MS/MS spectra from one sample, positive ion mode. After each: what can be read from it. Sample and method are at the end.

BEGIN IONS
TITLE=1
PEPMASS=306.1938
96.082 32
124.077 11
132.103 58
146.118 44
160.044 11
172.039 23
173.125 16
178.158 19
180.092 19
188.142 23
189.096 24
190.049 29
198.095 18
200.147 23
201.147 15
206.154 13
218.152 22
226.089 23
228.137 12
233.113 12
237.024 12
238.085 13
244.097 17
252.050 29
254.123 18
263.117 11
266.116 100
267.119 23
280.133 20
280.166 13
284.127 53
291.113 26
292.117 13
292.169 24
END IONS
Small ions: 146.118 C7H16NO2+, 96.082 C6H10N+. RT 3.5 min.

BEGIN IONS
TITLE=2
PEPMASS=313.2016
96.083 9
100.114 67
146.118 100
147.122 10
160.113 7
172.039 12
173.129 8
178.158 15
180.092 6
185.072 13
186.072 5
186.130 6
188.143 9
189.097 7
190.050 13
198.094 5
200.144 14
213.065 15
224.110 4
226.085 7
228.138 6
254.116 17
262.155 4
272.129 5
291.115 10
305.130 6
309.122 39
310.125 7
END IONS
Small ions: 160.113 C11H14N+, 146.118 C7H16NO2+. RT 3.5 min.

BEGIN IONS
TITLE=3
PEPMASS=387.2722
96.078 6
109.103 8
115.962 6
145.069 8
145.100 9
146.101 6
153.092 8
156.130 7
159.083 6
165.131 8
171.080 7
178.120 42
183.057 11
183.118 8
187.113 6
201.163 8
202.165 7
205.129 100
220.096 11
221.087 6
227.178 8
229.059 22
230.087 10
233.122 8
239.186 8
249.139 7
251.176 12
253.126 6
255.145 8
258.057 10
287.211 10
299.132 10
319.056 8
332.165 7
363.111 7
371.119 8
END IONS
The ion is C20H36N4NaO2+. This scan alone may not settle the call. Some main peaks are unassigned, so the spectrum may be mixed. RT 3.5 min.

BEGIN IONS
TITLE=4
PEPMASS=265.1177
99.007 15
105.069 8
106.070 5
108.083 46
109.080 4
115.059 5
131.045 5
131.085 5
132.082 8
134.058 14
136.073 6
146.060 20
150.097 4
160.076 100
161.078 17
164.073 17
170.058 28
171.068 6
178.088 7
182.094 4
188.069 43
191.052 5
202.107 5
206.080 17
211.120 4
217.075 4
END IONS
Tentative composition C13H17N2O4+. (p = 0.63). RT 3.5 min.
Annotated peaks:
99.007: C4H3O3+ (C9H14N2O lost)
105.069: C8H9+ (C5H8N2O4 lost)
131.045: C4H7N2O3+ (C9H10O lost)
131.085: C10H11+ (C3H6N2O4 lost)
146.060: C9H8NO+ (C4H9NO3 lost)
160.076: C10H10NO+ (C3H7NO3 lost)
170.058: C8H10O4+•

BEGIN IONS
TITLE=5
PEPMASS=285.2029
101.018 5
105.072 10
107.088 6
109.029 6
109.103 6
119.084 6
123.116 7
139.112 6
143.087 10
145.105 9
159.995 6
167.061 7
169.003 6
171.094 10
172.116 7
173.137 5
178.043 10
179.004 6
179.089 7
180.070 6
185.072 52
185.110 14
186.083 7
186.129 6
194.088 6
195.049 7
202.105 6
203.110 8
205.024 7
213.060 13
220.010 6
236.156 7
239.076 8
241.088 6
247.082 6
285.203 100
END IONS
Unassigned. RT 3.5 min.

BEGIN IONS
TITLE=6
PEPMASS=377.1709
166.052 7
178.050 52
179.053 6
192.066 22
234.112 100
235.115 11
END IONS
Likely formula C19H24N2O6 ([M+H]+, ion C19H25N2O6+). Likely class: Carboxylic acids and derivatives. (p = 0.84). RT 3.5 min.
Annotated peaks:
178.050: C9H8NO3+ (C10H17NO3 lost)
192.066: C10H10NO3+ (C9H15NO3 lost)
234.112: C13H16NO3+ (C6H9NO3 lost)
Structure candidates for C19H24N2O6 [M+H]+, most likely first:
CC(C)CC(C(=O)N1CCCC1C(=O)O)N1Cc2c(O)cc(O)cc2C1=O (in silico): 18%
none of these: 82%

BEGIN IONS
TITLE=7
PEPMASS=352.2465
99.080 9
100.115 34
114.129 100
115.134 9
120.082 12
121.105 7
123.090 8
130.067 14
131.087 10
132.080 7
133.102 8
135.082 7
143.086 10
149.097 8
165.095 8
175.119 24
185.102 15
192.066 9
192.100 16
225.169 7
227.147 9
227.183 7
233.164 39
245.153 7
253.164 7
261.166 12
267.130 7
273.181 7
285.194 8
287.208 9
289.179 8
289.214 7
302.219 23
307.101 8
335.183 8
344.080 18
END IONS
Tentative composition C20H34NO4+. This scan alone may not settle the call. Some main peaks are unassigned, so the spectrum may be mixed. RT 3.6 min.

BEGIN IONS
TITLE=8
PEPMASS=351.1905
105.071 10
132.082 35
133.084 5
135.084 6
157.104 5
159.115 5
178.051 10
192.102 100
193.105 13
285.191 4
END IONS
Tentative composition C18H27N2O5+. This scan alone may not settle the call. (p = 0.81). RT 3.6 min.
Annotated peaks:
132.082: C9H10N+
178.051: C9H8NO3+ (C9H19NO2 lost)
192.102: C11H14NO2+ (C7H13NO3 lost)
Structure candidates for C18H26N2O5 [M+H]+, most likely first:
CC(C)CC(NC(=O)C(Cc1ccccc1)NCCC(=O)O)C(=O)O: 15%
none of these: 85%

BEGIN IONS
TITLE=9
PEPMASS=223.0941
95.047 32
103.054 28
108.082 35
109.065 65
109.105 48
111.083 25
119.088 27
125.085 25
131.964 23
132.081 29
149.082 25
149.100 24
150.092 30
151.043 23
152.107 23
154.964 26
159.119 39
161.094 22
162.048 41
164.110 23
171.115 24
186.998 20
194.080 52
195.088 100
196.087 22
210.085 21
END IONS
Small ions: 150.092 C9H12NO+, 132.081 C9H10N+. RT 3.7 min.

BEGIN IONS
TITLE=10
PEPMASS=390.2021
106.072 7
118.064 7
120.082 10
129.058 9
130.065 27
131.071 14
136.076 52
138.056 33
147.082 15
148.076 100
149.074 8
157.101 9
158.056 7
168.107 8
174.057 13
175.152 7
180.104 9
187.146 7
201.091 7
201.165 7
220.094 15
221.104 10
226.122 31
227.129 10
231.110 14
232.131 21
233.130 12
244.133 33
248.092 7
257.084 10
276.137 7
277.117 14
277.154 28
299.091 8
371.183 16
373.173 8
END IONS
Tentative composition C20H28N3O5+. (p = 0.59). RT 3.7 min.
Annotated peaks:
120.082: C8H10N+
130.065: C9H8N+
131.071: C6H11O3+
136.076: C8H10NO+
138.056: C7H8NO2+
147.082: C10H11O+
148.076: C9H10NO+
157.101: C12H13+
158.056: C5H8N3O3+
201.091: C13H13O2+ (C7H15N3O3 lost)
220.094: C7H14N3O5+ (C13H14 lost)
226.122: C15H16NO+ (C5H12N2O4 lost)
227.129: C12H19O4+ (C8H9N3O lost)
233.130: C13H17N2O2+ (C7H11NO3 lost)
244.133: C15H18NO2+ (C5H10N2O3 lost)
248.092: C13H14NO4+ (C7H14N2O lost)
257.084: C18H11NO+•
276.137: C19H18NO+ (CH10N2O4 lost)
277.117: C14H17N2O4+ (C6H11NO lost)
277.154: C15H21N2O3+ (C5H7NO2 lost)
371.183: C20H25N3O4+•
Structure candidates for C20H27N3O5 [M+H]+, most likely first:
Solitumidine D, C=CC(C)(C)C(=O)Nc1ccccc1C(=O)CCNC(=O)CCC(N)C(=O)O: 19%
none of these: 81%

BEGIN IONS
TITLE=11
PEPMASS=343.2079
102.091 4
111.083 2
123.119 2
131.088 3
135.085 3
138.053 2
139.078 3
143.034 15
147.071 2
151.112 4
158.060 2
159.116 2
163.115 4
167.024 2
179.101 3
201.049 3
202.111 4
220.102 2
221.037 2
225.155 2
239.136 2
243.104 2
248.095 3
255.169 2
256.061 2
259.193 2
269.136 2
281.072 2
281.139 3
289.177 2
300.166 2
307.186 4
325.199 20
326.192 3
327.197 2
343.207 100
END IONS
Tentative composition C16H32NaO6+. This scan alone may not settle the call. RT 3.7 min.

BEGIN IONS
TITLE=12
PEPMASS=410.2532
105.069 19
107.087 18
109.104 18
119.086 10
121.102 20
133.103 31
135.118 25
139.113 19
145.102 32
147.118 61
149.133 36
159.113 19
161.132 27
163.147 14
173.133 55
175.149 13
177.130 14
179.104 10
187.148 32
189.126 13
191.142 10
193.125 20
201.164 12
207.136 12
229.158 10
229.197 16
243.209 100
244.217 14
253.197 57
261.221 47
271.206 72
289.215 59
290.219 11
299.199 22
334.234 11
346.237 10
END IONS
Tentative composition C22H36NO6+. (p = 0.77). RT 3.7 min.
Annotated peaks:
105.069: C8H9+
119.086: C9H11+
139.113: C9H15O+
145.102: C11H13+
149.133: C11H17+
161.132: C12H17+
173.133: C13H17+
175.149: C13H19+
187.148: C14H19+
201.164: C15H21+
229.197: C17H25+ (C5H11NO6 lost)
253.197: C19H25+ (C3H11NO6 lost)
261.221: C18H29O+ (C4H7NO5 lost)
271.206: C19H27O+ (C3H9NO5 lost)
289.215: C19H29O2+ (C3H7NO4 lost)
346.237: C21H32NO3+ (CH2O2 + H2O lost)

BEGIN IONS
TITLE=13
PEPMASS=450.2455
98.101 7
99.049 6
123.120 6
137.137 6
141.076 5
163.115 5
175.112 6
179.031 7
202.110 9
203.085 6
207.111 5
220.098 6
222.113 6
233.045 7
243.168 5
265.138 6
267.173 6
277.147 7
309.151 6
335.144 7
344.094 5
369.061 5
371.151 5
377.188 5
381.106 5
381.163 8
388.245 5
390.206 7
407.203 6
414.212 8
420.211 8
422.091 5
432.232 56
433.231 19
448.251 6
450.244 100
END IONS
Tentative composition C22H37NNaO7+. This scan alone may not settle the call. RT 3.7 min.

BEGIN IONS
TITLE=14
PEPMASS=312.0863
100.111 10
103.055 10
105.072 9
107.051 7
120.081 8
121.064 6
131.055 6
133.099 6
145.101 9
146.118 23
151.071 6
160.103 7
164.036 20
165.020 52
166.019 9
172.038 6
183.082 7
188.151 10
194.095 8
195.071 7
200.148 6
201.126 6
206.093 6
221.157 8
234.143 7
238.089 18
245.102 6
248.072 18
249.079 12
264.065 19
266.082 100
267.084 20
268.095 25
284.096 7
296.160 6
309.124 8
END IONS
Likely formula C17H13NO5 ([M+H]+, ion C17H14NO5+). (p = 0.80). RT 3.8 min.
Annotated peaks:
103.055: C8H7+
121.064: C8H9O+ (C9H5NO4 lost)
183.082: C13H11O+ (C4H3NO4 lost)
248.072: C16H10NO2+ (CH2O2 + H2O lost)
249.079: C16H11NO2+•
264.065: C16H10NO3+ (CH4O2 lost)
266.082: C16H12NO3+ (CH2O2 lost)
Structure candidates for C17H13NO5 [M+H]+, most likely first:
Phthalyltyrosine, O=C(O)C(Cc1ccc(O)cc1)N1C(=O)c2ccccc2C1=O: 21%
none of these: 79%

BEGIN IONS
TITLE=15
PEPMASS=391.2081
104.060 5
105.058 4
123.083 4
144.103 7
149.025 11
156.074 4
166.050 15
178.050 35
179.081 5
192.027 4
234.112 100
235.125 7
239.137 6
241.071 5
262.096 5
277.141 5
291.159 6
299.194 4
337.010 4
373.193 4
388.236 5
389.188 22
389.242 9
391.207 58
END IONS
Tentative composition C18H27N6O4+. (p = 0.68). RT 3.8 min.
Annotated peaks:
144.103: C7H14NO2+
166.050: C8H8NO3+
178.050: C9H8NO3+
234.112: C13H16NO3+ (C5H11N5O lost)
277.141: C12H17N6O2+ (C6H10O2 lost)
391.207: C18H27N6O4+ precursor

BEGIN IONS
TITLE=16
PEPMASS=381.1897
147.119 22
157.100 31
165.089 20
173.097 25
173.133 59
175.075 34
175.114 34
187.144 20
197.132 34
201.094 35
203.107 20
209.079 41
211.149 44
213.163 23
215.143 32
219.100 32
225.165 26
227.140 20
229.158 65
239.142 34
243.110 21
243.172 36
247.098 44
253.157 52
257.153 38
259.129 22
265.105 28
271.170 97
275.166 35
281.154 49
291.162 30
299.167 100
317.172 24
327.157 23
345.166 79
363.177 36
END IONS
Likely formula C20H28O7 ([M+H]+, ion C20H29O7+). RT 3.8 min.

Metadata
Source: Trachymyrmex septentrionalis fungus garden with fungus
MS platform: maXis
Sample metadata: material: fungus garden; extract: dichloromethane-methanol 2:1; method: C18 reverse phase, ESI positive, maXis Q-TOF; strain: JKS1884
Study: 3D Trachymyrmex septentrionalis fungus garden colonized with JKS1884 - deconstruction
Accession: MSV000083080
